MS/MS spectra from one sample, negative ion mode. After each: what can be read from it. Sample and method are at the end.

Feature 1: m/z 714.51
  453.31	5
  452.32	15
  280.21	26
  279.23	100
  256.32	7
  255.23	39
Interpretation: Ion formula C39H73NO8P-; adduct and structure open.

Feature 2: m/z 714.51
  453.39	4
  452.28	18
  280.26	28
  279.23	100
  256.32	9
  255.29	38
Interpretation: Best ion formula, uncertain: C39H73NO8P-. A better scan would help confirm this.

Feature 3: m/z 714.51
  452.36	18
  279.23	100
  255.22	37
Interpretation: Likely the lipid PE 34:2 (C39H74NO8P, [M-H]-). A better scan would help confirm this.

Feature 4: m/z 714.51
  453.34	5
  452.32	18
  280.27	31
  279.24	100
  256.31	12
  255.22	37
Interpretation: Best ion formula, uncertain: C39H73NO8P-.

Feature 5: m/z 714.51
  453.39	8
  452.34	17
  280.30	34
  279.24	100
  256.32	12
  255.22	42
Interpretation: Best ion formula, uncertain: C39H73NO8P-.

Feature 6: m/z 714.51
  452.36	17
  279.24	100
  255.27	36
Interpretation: Best ion formula, uncertain: C39H73NO8P-.

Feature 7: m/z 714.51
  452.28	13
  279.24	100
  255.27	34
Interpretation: Tentatively the lipid PE 34:2 (C39H74NO8P, [M-H]-). A better scan would help confirm this.

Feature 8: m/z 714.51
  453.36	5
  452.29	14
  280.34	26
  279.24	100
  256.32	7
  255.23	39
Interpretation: Ion formula C39H73NO8P-; adduct and structure open.

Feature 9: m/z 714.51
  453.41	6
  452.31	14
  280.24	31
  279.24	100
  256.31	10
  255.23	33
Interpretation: Ion formula C39H73NO8P-; adduct and structure open.

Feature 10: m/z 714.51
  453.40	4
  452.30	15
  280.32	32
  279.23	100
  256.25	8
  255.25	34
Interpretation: Tentatively the lipid PE 34:2 (C39H74NO8P, [M-H]-). A better scan would help confirm this.

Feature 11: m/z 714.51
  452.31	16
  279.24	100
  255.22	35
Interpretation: Best ion formula, uncertain: C39H73NO8P-.

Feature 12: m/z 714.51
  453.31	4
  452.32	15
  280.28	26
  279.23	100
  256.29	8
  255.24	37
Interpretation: Likely the lipid PE 34:2 (C39H74NO8P, [M-H]-).

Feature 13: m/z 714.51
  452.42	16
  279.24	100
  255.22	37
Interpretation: Likely the lipid PE 34:2 (C39H74NO8P, [M-H]-).

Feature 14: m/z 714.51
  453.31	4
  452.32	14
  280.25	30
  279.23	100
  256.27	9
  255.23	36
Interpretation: Best ion formula, uncertain: C39H73NO8P-.

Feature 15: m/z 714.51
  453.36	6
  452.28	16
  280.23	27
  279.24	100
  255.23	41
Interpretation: Best ion formula, uncertain: C39H73NO8P-.

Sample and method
Acquired on: LTQ-FT
